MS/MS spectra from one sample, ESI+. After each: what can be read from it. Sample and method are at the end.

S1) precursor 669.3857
589.4288[100] [C30H62NaO9+ (loss of SO3)] 575.7398[3] 453.1668[7] 387.1812[3] 385.1785[27] 311.2970[7] 284.2654[4] 283.2619[3] 226.9519[12] 197.0597[3] 158.9644[8] 113.9005[3] 90.9767[12]
Interpretation: [M+Na]+ of C30H62O12S; a weak lead is CCCCCCCCCCCCCCOCCOCCOCCOCCOCCOCCOCCOCCOS(=O)(=O)O or something close to it. Likely class: Organic sulfuric acids and derivatives. Another ion of the same compound would help confirm this. RT 13.1 min.

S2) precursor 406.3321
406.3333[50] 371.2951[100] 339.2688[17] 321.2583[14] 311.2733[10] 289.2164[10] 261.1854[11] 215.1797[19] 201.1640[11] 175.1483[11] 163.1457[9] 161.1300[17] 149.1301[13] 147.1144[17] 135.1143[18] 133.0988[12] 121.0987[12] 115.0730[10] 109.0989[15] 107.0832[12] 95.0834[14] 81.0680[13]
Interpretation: Losses from the precursor: H2O + NH3 to 371.2951. Candidate ion formulas, none certain: C25H44NO3+ (score 0.29, explains 49%). RT 8.7 min.

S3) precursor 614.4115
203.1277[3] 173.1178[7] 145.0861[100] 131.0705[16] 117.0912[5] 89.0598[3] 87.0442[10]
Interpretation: Low-mass fragments fit 173.1178 C9H17O3+, 145.0861 C7H13O3+, 131.0705 C6H11O3+, 87.0442 C4H7O2+. Candidate ion formulas, none certain: C29H60NO12+ (score 0.43, explains 100%). RT 10.3 min.

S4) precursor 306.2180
306.2180[23] [C17H28N3O2+ (precursor)] 141.1274[19] [C9H17O+] 134.0713[100] [C7H8N3+] 115.1118[15] [C7H15O+] 109.1013[20] [C8H13+] 83.0857[22] [C6H11+] 75.0443[15] [C3H7O2+]
Interpretation: Ion C17H28N3O2+, likely [M+H]+ of C17H27N3O2; structure open. RT 10.3 min.

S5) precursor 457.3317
457.3306[100] [C29H45O4+ (precursor)] 439.3248[93] 421.3148[47] 173.1328[40] [C13H17+] 161.1328[42] [C12H17+] 159.1171[49] [C12H15+] 147.1170[51] [C11H15+] 145.1013[50] [C11H13+] 135.1170[48] [C10H15+] 133.1013[59] 131.0857[36] [C10H11+] 123.1170[40] [C9H15+] 123.0806[85] [C8H11O+] 121.1014[73] [C9H13+] 119.0857[53] [C9H11+] 111.0806[59] [C7H11O+] 109.1014[72] [C8H13+] 107.0856[66] [C8H11+] 105.0701[38] [C8H9+] 95.0856[93] [C7H11+] 93.0700[58] [C7H9+] 81.0702[70] [C6H9+]
Interpretation: Ion formula C29H45O4+; adduct and structure open. RT 9.7 min.

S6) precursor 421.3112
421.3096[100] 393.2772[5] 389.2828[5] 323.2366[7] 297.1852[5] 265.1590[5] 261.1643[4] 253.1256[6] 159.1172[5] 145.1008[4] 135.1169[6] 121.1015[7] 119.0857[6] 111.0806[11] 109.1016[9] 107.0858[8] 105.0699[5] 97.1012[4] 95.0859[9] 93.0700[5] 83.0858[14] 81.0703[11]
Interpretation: Candidate ion formulas, none certain: C29H41O2+ (score 0.62, explains 83%). Under C29H41O2+: assigned ions: 323.2366 C23H31O+, 297.1852 C20H25O2+, 265.1590 C19H21O+, 261.1643 C20H21+, 159.1172 C12H15+, 145.1008 C11H13+, 135.1169 C10H15+, 121.1015 C9H13+, 119.0857 C9H11+, 111.0806 C7H11O+, 109.1016 C8H13+, 107.0858 C8H11+, 105.0699 C8H9+, 97.1012 C7H13+, 95.0859 C7H11+, 93.0700 C7H9+, 83.0858 C6H11+, 81.0703 C6H9+. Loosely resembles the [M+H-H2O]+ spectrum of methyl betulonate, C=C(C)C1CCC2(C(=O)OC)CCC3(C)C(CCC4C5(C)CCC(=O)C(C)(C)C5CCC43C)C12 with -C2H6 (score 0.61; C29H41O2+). RT 12.2 min.

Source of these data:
Source given for the study: environmental samples
Acquired on: Q Exactive
Preparation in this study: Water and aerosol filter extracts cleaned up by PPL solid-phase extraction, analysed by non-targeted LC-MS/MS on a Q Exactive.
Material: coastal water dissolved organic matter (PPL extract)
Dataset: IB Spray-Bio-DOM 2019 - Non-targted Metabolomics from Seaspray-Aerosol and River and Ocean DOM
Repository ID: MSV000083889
